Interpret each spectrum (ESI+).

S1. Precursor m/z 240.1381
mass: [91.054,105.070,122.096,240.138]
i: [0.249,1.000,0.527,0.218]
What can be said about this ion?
[M+H]+ of C16H17NO, probably 2-phenyl-N-(2-phenylethyl)acetamide, O=C(Cc1ccccc1)NCCc1ccccc1. Likely class: Benzene and substituted derivatives. Confidence 0.72. Elutes at 3.2 min.
Candidates for C16H17NO [M+H]+, with the chance of each: 2-phenyl-N-(2-phenylethyl)acetamide, O=C(Cc1ccccc1)NCCc1ccccc1: 0.72 | not listed: 0.28
Peak formulas, by exact mass: 240.138: precursor | 122.096: C8H12N+ (piece *NCCc1ccccc1) | 105.070: C8H9+ (piece *CCc1ccccc1) | 91.054: C7H7+ benzyl/tropylium

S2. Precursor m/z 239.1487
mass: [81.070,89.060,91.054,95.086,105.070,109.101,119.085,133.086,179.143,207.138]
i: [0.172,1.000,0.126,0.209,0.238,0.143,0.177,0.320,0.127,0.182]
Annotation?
Ion formula probably C10H23O6+. Confidence 0.53. Elutes at 3.4 min.
Candidates for C10H22O6 [M+H]+, with the chance of each: pentaethylene glycol, OCCOCCOCCOCCOCCO: 0.23 | not listed: 0.77
Peak formulas, by exact mass: 133.086: C6H13O3+ (C4H10O3 lost) | 119.085: C9H11+ (CH12O6 lost) | 109.101: C8H13+ (C2H10O6 lost) | 105.070: C8H9+ (C2H14O6 lost) | 95.086: C7H11+ (C3H12O6 lost) | 91.054: C7H7+ (C3H16O6 lost) | 89.060: C4H9O2+ (C6H14O4 lost) | 81.070: C6H9+ (C4H14O6 lost)

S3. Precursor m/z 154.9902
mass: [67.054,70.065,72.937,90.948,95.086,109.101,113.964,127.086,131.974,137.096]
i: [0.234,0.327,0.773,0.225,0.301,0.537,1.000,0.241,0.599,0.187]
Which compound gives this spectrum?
Likely inorganic or metal-containing ion. Confidence 0.80. Elutes at 3.1 min.

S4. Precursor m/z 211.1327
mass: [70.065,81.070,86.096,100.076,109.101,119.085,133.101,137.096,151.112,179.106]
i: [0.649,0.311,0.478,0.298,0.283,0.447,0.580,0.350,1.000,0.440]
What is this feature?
Losses from the precursor: CH4O to 179.106, C2H4O2 to 151.112. Small ions: 151.112 C10H15O+, 133.101 C10H13+, 119.085 C9H11+, 109.101 C8H13+, 86.096 C5H12N+, 81.070 C6H9+. Elutes at 3.2 min.

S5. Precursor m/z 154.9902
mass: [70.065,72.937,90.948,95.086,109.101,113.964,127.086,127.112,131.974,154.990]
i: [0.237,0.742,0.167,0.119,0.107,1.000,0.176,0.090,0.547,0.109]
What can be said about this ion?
Likely iron adduct ion: FeC4H7N2O+. Confidence 0.95. Elutes at 3.4 min.

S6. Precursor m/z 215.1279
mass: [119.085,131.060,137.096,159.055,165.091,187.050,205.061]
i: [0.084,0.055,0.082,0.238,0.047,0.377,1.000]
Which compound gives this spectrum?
Composition C11H19O4+; not identified further. This scan alone may not settle the call. Some main peaks are unassigned, so the spectrum may be mixed. Elutes at 3.1 min.

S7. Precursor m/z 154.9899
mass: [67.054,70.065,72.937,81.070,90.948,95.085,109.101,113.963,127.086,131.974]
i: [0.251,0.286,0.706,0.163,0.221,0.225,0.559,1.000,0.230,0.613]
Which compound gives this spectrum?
Likely iron adduct ion: FeC4H7N2O+. Confidence 0.95. Elutes at 3.2 min.

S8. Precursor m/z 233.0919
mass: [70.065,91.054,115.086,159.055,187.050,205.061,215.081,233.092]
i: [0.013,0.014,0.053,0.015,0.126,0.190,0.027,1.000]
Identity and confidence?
[M+H]+ of C12H12N2O3, probably nalidixic acid, CCn1cc(C(=O)O)c(=O)c2ccc(C)nc21. Likely class: Diazanaphthalenes. Confidence 0.86. Elutes at 3.2 min.
Candidates for C12H12N2O3 [M+H]+, with the chance of each: nalidixic acid, CCn1cc(C(=O)O)c(=O)c2ccc(C)nc21: 0.86 | 1-ethyl-7-methyl-4-oxo-1,8-naphthyridine-2-carboxylic acid, CCn1c(C(=O)O)cc(=O)c2ccc(C)nc21: 0.06 | not listed: 0.08
Peak formulas, by exact mass: 233.092: precursor | 215.081: C12H11N2O2+ (H2O lost) | 205.061: C10H9N2O3+ (C2H4 lost) | 187.050: C10H7N2O2+ (C2H6O lost) | 159.055: C9H7N2O+ (C3H6O2 lost) | 91.054: C7H7+ (C5H6N2O3 lost) | 70.065: C4H8N+ (C8H5NO3 lost)

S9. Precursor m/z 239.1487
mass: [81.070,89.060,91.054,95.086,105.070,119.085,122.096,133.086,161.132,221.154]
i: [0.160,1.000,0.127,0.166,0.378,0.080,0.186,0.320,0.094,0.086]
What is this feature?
Tentatively pentaethylene glycol, OCCOCCOCCOCCOCCO or a related isomer (C10H22O6, [M+H]+). Confidence 0.57. Elutes at 3.3 min.
Candidates for C10H22O6 [M+H]+, with the chance of each: pentaethylene glycol, OCCOCCOCCOCCOCCO: 0.45 | not listed: 0.55
Peak formulas, by exact mass: 133.086: C6H13O3+ (C4H10O3 lost) | 119.085: C9H11+ (CH12O6 lost) | 105.070: C8H9+ (C2H14O6 lost) | 95.086: C7H11+ (C3H12O6 lost) | 91.054: C7H7+ (C3H16O6 lost) | 89.060: C4H9O2+ (C6H14O4 lost) | 81.070: C6H9+ (C4H14O6 lost)

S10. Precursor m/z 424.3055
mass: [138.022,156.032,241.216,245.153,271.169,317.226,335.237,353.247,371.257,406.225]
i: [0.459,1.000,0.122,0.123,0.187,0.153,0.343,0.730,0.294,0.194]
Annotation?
Composition C24H42NO5+; not identified further. Some main peaks are unassigned, so the spectrum may be mixed. Elutes at 3.2 min.

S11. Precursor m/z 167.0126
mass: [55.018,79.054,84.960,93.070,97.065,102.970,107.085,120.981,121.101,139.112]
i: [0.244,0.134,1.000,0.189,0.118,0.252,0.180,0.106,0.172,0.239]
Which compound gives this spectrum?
Likely calcium adduct ion: CaC5H7N2O2+. This scan alone may not settle the call. Confidence 0.79. Elutes at 3.3 min.

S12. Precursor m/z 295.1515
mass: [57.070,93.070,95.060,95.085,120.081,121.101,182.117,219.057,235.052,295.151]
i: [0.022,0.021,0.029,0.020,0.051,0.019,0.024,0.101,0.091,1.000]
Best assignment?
Small ions: 121.101 C9H13+, 120.081 C8H10N+, 95.085 C7H11+, 95.060 C5H7N2+, 93.070 C7H9+, 57.070 C4H9+. Elutes at 3.1 min.

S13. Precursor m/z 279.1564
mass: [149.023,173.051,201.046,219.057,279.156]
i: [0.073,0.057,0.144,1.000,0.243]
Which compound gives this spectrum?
Ion formula probably C14H24NaO4+. Another ion of the same compound would help confirm this. Elutes at 3.3 min.

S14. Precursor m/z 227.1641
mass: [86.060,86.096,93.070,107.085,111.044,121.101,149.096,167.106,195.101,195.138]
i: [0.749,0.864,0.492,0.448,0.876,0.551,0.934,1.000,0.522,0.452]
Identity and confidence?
Losses from the precursor: CH4O to 195.138. Small ions: 121.101 C9H13+, 107.085 C8H11+, 93.070 C7H9+. Elutes at 3.2 min.

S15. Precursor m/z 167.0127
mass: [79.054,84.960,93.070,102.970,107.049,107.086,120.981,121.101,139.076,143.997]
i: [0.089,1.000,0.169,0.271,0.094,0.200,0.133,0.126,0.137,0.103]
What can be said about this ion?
Likely calcium adduct ion: CaC5H7N2O2+. Confidence 0.54. Elutes at 3.0 min.

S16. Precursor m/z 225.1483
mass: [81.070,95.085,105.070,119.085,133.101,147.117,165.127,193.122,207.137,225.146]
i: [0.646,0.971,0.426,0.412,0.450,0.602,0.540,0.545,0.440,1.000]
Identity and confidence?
Losses from the precursor: H2O to 207.137, CH4O to 193.122, C2H4O2 to 165.127. Small ions: 147.117 C11H15+, 133.101 C10H13+, 119.085 C9H11+, 105.070 C8H9+, 95.085 C7H11+, 81.070 C6H9+. Elutes at 3.2 min.

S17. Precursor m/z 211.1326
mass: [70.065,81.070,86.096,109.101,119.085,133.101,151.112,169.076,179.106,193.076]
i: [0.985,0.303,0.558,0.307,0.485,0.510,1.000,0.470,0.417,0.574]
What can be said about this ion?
Losses from the precursor: CH4O to 179.106, C2H4O2 to 151.112. Small ions: 151.112 C10H15O+, 133.101 C10H13+, 119.085 C9H11+, 109.101 C8H13+, 86.096 C5H12N+, 81.070 C6H9+. Elutes at 3.3 min.

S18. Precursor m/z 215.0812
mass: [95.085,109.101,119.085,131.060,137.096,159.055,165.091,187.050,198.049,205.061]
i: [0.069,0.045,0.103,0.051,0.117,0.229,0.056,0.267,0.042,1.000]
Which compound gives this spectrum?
nalidixic acid, CCn1cc(C(=O)O)c(=O)c2ccc(C)nc21; C12H12N2O3, [M+H-H2O]+. No standard was run. Some main peaks are unassigned, so the spectrum may be mixed. Elutes at 3.1 min.

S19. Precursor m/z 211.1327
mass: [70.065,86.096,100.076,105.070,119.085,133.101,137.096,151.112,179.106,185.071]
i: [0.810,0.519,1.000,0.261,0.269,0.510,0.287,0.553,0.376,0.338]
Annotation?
Losses from the precursor: CH4O to 179.106, C2H4O2 to 151.112. Small ions: 151.112 C10H15O+, 133.101 C10H13+, 119.085 C9H11+, 105.070 C8H9+, 86.096 C5H12N+. Elutes at 3.1 min.

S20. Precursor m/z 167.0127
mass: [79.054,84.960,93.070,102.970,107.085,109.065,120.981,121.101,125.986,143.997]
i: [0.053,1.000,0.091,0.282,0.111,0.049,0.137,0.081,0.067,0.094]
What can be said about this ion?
Likely calcium adduct ion: CaC5H7N2O2+. This scan alone may not settle the call. Confidence 0.81. Elutes at 3.4 min.

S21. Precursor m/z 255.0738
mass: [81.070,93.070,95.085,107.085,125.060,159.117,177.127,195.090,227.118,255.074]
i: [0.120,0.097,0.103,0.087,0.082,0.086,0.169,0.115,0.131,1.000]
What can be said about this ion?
Composition C12H12N2NaO3+; not identified further. Another ion of the same compound would help confirm this. Confidence 0.94. Elutes at 3.1 min.
Peak formulas, by exact mass: 255.074: precursor | 125.060: C7H9O2+ (C5H3N2NaO lost) | 107.085: C8H11+ (C4HN2NaO3 lost) | 93.070: C7H9+ (C5H3N2NaO3 lost) | 81.070: C6H9+ (C6H3N2NaO3 lost)

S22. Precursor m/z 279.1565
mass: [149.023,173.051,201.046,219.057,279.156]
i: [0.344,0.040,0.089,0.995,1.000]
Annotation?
Ion formula probably C14H24NaO4+. This scan alone may not settle the call. Elutes at 3.2 min.

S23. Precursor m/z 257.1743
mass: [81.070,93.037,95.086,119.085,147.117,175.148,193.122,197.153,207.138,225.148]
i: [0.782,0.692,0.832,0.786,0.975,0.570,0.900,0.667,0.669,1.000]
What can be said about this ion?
Losses from the precursor: CH4O to 225.148, C2H4O2 to 197.153. Small ions: 95.086 C7H11+, 81.070 C6H9+. Elutes at 3.4 min.

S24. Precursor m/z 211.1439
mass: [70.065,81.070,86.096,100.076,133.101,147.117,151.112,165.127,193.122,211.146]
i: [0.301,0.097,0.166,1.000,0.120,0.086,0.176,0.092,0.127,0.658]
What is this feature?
Tentatively Cyclo(proline-leucine), CC(C)CC1NC(=O)C2CCCN2C1=O or a related isomer (C11H18N2O2, [M+H]+). Confidence 0.60. Elutes at 3.1 min.
Candidates for C11H18N2O2 [M+H]+, with the chance of each: Cyclo(proline-leucine), CC(C)CC1NC(=O)C2CCCN2C1=O: 0.18 | not listed: 0.82
Peak formulas, by exact mass: 211.146: precursor | 151.112: C10H15O+ (CH4N2O lost) | 133.101: C10H13+ (CH6N2O2 lost) | 100.076: C5H10NO+ (C6H9NO lost) | 86.096: C5H12N+ (C6H7NO2 lost) | 81.070: C6H9+ (C5H10N2O2 lost) | 70.065: C4H8N+ (C7H11NO2 lost)

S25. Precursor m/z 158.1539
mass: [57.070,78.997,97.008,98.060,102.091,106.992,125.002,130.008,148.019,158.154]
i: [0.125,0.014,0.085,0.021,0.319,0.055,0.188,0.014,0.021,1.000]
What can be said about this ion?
C9H20NO+; most likely C9H19NO as [M+H]+. No structure assigned. Confidence 0.83. Elutes at 3.4 min.
Peak formulas, by exact mass: 158.154: precursor | 102.091: C5H12NO+ (C4H8 lost) | 57.070: C4H9+ (C5H11NO lost)

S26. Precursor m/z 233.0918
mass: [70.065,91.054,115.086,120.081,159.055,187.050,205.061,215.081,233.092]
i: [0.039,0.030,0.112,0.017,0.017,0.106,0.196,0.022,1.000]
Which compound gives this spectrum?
[M+H]+ of C12H12N2O3, probably nalidixic acid, CCn1cc(C(=O)O)c(=O)c2ccc(C)nc21. Likely class: Diazanaphthalenes. Confidence 0.86. Elutes at 3.3 min.
Candidates for C12H12N2O3 [M+H]+, with the chance of each: nalidixic acid, CCn1cc(C(=O)O)c(=O)c2ccc(C)nc21: 0.86 | 1-ethyl-7-methyl-4-oxo-1,8-naphthyridine-2-carboxylic acid, CCn1c(C(=O)O)cc(=O)c2ccc(C)nc21: 0.06 | not listed: 0.08
Peak formulas, by exact mass: 233.092: precursor | 215.081: C12H11N2O2+ (H2O lost) | 205.061: C10H9N2O3+ (C2H4 lost) | 187.050: C10H7N2O2+ (C2H6O lost) | 159.055: C9H7N2O+ (C3H6O2 lost) | 120.081: C8H10N+ (C4H3NO3 lost) | 91.054: C7H7+ (C5H6N2O3 lost) | 70.065: C4H8N+ (C8H5NO3 lost)

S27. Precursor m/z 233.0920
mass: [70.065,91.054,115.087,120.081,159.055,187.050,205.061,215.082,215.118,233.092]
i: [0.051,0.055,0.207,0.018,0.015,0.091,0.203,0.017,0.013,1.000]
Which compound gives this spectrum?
[M+H]+ of C12H12N2O3, probably nalidixic acid, CCn1cc(C(=O)O)c(=O)c2ccc(C)nc21. Likely class: Diazanaphthalenes. Confidence 0.86. Elutes at 3.4 min.
Candidates for C12H12N2O3 [M+H]+, with the chance of each: nalidixic acid, CCn1cc(C(=O)O)c(=O)c2ccc(C)nc21: 0.86 | 1-ethyl-7-methyl-4-oxo-1,8-naphthyridine-2-carboxylic acid, CCn1c(C(=O)O)cc(=O)c2ccc(C)nc21: 0.06 | not listed: 0.08
Peak formulas, by exact mass: 233.092: precursor | 215.082: C12H11N2O2+ (H2O lost) | 205.061: C10H9N2O3+ (C2H4 lost) | 187.050: C10H7N2O2+ (C2H6O lost) | 159.055: C9H7N2O+ (C3H6O2 lost) | 120.081: C8H10N+ (C4H3NO3 lost) | 91.054: C7H7+ (C5H6N2O3 lost) | 70.065: C4H8N+ (C8H5NO3 lost)

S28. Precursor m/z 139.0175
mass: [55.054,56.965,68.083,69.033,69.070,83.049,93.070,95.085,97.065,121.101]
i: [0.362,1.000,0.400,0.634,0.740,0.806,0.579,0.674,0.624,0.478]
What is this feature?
Small ions: 55.054 C4H7+. Elutes at 3.1 min.

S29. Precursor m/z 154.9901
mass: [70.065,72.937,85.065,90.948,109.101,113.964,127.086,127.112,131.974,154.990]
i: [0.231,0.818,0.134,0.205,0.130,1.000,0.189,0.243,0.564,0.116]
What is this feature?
Likely iron adduct ion: FeC4H7N2O+. Confidence 0.96. Elutes at 3.3 min.

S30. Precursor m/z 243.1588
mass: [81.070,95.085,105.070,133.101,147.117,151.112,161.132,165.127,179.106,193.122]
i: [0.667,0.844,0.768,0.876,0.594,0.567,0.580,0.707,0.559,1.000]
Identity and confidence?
C13H23O4+; most likely C13H22O4 as [M+H]+. No structure assigned. Confidence 0.73. Elutes at 3.2 min.
Peak formulas, by exact mass: 193.122: C12H17O2+ (CH6O2 lost) | 179.106: C11H15O2+ (C2H8O2 lost) | 165.127: C11H17O+ (C2H6O3 lost) | 161.132: C12H17+ (CH6O4 lost) | 151.112: C10H15O+ (C3H8O3 lost) | 147.117: C11H15+ (C2H8O4 lost) | 133.101: C10H13+ (C3H10O4 lost) | 105.070: C8H9+ (C5H14O4 lost) | 95.085: C7H11+ (C6H12O4 lost) | 81.070: C6H9+ (C7H14O4 lost)

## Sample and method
Organism: Ruegeria arenilitoris
Acquired on: Q Exactive Plus
Preparation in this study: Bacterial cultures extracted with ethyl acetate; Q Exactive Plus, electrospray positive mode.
Run details: material: bacterial culture extract from marine coral isolate; method: Q Exactive Plus, positive ESI; extract: ethyl acetate
Data set: 18 Bacterial Strains 03092020
Keywords: marine, bacteria
Accession: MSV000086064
